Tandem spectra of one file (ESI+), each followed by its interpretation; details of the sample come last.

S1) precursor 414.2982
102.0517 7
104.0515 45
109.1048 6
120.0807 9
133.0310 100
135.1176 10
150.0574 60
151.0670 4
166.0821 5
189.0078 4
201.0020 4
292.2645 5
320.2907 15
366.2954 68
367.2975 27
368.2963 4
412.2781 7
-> Tentative composition C24H41NNaO3+. Another ion of the same compound would help confirm this. Some main peaks are unassigned, so the spectrum may be mixed. Elutes at 481 s.

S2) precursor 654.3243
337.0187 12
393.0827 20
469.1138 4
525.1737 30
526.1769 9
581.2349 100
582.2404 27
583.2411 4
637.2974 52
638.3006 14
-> Precursor loses NH3 to 637.2974. Ranked ion formulas (unconfirmed): C31H48N3O12+ (91% of fragment height). Elutes at 487 s.

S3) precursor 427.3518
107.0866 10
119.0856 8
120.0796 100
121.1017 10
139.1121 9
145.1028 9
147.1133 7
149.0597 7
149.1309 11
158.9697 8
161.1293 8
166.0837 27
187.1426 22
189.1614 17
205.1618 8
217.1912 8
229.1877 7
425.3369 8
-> Ranked ion formulas (unconfirmed): C24H47N2O4+ (62% of fragment height). If right, neutral C24H46N2O4, [M+H]+. Under C24H47N2O4+: peaks explained: 217.1912 C11H25N2O2+, 189.1614 C9H21N2O2+, 161.1293 C7H17N2O2+, 149.0597 C9H9O2+, 147.1133 C6H15N2O2+, 145.1028 C11H13+, 139.1121 C9H15O+, 121.1017 C9H13+, 119.0856 C9H11+, 107.0866 C8H11+. Elutes at 500 s.

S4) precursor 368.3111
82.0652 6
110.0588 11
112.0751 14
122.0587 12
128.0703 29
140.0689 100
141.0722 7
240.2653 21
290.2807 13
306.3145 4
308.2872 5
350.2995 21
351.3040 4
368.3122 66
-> Precursor loses H2O to 350.2995. By mass alone: 82.0652 C5H8N+. Elutes at 507 s.

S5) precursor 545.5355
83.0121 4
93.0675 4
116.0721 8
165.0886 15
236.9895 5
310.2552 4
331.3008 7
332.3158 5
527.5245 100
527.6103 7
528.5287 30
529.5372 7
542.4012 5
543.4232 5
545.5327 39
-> Reads as inorganic or metal-containing ion. Estimated probability 0.80. Elutes at 537 s.

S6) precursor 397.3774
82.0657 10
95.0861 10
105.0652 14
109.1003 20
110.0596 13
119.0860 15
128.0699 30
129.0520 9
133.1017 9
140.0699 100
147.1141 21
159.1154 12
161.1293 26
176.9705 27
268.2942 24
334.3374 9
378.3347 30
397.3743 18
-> By mass alone: 133.1017 C10H13+, 119.0860 C9H11+, 105.0652 C3H9N2O2+, 95.0861 C7H11+, 82.0657 C5H8N+. Ranked ion formulas (unconfirmed): C24H49N2O2+ (70% of fragment height). Elutes at 539 s.

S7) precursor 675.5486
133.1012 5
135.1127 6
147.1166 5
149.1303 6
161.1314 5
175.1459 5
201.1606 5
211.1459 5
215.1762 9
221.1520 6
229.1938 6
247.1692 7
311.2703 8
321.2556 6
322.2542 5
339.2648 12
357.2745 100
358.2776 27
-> By mass alone: 135.1127 C5H15N2O2+, 133.1012 C10H13+. Elutes at 575 s.

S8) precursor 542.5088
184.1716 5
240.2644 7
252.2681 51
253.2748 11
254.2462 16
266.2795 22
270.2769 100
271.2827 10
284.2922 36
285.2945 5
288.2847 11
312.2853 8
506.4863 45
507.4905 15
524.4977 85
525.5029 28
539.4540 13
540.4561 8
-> Precursor loses H2O to 524.4977, 2 H2O to 506.4863. Elutes at 588 s.

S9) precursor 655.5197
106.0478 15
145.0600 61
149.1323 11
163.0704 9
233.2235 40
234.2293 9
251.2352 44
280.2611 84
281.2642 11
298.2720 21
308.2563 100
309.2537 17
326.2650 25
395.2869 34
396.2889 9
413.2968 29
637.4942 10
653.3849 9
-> Composition C37H71N2O7+; not identified further. This scan alone may not settle the call. Elutes at 597 s.

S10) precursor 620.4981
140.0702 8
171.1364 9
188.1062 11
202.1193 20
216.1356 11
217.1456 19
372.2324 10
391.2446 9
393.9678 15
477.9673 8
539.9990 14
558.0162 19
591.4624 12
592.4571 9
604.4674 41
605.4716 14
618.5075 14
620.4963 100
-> Reads as inorganic or metal-containing ion. This scan alone may not settle the call. Estimated probability 0.77. Elutes at 654 s.

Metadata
Organism: Mus musculus
MS platform: impact
Study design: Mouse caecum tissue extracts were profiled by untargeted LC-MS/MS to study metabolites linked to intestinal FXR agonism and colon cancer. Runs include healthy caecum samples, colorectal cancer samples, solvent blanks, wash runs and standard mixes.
This injection: health: healthy; material: caecum tissue; extract: methanol-water (1:1); method: C18 RP-UHPLC, Bruker Maxis Impact, positive ESI
Title: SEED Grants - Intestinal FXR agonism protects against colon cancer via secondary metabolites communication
Keywords: SEED Grants, Mouse, GNPS, Metabolomics
Accession: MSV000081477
